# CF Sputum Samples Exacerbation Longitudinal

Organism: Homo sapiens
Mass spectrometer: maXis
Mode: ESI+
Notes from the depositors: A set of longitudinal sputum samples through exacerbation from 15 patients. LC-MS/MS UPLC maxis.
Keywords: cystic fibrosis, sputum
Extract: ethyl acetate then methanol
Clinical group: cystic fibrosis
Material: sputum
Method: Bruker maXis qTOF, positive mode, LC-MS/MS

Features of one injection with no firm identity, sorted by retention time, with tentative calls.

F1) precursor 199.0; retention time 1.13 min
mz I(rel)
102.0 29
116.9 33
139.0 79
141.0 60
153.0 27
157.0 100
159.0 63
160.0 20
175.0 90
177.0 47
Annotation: Reads as inorganic or metal-containing ion. (p = 0.80)

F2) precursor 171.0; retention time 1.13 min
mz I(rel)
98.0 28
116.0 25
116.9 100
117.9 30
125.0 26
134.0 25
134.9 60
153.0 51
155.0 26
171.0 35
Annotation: Reads as inorganic or metal-containing ion. (p = 0.80)

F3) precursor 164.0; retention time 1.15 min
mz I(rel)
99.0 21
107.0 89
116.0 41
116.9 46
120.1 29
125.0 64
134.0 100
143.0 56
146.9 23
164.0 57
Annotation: Reads as inorganic or metal-containing ion. (p = 0.80)

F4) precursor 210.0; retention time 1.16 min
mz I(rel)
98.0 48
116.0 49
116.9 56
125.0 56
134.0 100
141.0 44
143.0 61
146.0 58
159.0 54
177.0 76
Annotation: Reads as inorganic or metal-containing ion. (p = 0.65)

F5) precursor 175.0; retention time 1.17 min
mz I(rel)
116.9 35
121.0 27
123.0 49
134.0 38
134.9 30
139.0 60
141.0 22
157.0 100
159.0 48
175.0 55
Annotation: Reads as inorganic or metal-containing ion. (p = 0.65)

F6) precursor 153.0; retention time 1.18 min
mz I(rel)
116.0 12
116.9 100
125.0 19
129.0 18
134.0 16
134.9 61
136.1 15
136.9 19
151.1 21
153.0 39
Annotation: Reads as inorganic or metal-containing ion. (p = 0.80)

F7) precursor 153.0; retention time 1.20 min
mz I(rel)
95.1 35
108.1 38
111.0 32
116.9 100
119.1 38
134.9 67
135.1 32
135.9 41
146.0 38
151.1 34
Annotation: Reads as inorganic or metal-containing ion. (p = 0.65)

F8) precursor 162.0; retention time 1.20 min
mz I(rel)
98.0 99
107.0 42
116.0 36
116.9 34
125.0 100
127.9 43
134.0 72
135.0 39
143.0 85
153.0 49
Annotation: Reads as inorganic or metal-containing ion. (p = 0.80)

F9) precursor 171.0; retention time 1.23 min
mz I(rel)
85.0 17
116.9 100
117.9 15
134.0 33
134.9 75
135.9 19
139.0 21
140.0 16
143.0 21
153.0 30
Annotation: Reads as inorganic or metal-containing ion. (p = 0.65)

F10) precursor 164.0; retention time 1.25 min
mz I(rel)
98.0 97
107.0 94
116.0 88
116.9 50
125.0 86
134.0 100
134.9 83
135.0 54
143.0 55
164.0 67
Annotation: Reads as inorganic or metal-containing ion. (p = 0.65)

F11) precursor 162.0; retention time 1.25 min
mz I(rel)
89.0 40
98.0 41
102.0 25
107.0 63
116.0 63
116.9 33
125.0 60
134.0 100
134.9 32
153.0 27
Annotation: Reads as inorganic or metal-containing ion. (p = 0.80)

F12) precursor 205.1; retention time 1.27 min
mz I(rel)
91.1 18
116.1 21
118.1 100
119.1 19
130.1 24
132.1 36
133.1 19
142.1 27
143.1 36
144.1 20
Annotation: Tentative composition C11H13N2O2+. This scan alone may not settle the call.

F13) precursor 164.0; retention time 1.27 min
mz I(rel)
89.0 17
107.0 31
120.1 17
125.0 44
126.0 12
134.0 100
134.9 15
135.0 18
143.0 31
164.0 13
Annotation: Reads as inorganic or metal-containing ion. (p = 0.80)

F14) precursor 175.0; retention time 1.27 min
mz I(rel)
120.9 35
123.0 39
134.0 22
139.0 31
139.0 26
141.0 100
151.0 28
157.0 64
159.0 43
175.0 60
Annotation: Reads as inorganic or metal-containing ion. (p = 0.65)

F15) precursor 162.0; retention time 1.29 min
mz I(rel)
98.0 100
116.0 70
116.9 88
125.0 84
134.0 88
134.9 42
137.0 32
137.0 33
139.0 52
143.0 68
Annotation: Reads as inorganic or metal-containing ion. This scan alone may not settle the call. (p = 0.76)

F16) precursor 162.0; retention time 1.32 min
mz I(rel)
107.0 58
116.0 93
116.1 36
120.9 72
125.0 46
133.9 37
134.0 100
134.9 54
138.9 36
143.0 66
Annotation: Reads as inorganic or metal-containing ion. (p = 0.65)

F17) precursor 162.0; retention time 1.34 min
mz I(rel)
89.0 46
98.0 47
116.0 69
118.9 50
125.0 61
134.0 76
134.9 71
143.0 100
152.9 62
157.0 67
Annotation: Reads as inorganic or metal-containing ion. This scan alone may not settle the call. (p = 0.73)

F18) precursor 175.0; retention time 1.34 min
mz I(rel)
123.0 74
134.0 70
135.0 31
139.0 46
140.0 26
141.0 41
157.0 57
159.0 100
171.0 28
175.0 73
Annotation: Reads as inorganic or metal-containing ion. (p = 0.65)

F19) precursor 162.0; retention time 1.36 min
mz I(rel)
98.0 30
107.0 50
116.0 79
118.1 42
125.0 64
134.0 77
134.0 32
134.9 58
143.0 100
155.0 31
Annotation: Reads as inorganic or metal-containing ion. (p = 0.65)

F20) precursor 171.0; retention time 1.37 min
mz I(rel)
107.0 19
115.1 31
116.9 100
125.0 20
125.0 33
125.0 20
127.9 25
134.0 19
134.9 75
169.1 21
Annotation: Reads as inorganic or metal-containing ion. (p = 0.65)

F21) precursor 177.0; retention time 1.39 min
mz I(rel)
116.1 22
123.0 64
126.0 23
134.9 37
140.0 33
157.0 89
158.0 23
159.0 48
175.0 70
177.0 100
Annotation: Reads as inorganic or metal-containing ion. (p = 0.65)

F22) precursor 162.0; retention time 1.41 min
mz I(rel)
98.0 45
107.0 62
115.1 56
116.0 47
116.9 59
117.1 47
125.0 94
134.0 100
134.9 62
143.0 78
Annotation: Reads as inorganic or metal-containing ion. (p = 0.80)

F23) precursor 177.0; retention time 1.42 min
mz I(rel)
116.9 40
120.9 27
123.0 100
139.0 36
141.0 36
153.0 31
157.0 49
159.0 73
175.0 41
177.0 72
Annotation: Reads as inorganic or metal-containing ion. (p = 0.65)

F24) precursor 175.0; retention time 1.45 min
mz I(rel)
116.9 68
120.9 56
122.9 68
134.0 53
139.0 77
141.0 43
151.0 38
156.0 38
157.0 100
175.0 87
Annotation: Reads as inorganic or metal-containing ion. (p = 0.65)

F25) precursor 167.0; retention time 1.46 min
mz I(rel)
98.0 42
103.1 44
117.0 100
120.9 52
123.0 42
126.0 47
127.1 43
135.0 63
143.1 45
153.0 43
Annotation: Reads as inorganic or metal-containing ion. (p = 0.65)

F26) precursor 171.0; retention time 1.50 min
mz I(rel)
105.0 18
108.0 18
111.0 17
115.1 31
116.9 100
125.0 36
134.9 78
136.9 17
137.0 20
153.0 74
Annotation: Reads as inorganic or metal-containing ion. (p = 0.65)

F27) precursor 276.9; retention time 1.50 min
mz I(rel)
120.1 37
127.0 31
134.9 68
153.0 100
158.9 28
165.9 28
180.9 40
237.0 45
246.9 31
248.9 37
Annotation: Reads as inorganic or metal-containing ion. (p = 0.65)

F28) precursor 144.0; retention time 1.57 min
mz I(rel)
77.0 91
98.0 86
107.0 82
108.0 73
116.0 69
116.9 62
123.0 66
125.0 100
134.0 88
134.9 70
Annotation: Reads as inorganic or metal-containing ion. (p = 0.65)

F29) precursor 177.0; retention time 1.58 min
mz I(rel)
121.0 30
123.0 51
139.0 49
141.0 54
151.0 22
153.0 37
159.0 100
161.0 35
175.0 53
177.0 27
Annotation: Reads as inorganic or metal-containing ion. (p = 0.65)

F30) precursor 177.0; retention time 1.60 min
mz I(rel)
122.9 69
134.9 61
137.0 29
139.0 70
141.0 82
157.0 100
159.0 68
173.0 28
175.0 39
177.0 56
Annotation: Reads as inorganic or metal-containing ion. (p = 0.65)

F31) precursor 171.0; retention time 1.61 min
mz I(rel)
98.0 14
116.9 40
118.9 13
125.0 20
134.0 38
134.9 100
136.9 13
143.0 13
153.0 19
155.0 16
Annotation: Reads as inorganic or metal-containing ion. (p = 0.80)

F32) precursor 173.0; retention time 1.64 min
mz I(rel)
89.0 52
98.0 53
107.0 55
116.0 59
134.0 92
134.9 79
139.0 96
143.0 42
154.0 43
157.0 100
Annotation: Reads as inorganic or metal-containing ion. (p = 0.65)

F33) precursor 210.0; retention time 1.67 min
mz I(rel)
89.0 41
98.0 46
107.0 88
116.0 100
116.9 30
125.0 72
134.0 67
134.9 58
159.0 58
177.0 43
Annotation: Reads as inorganic or metal-containing ion. (p = 0.65)

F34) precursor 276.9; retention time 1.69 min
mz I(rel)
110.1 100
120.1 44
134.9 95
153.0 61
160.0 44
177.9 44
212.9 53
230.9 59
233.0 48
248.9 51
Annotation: Reads as inorganic or metal-containing ion. (p = 0.65)
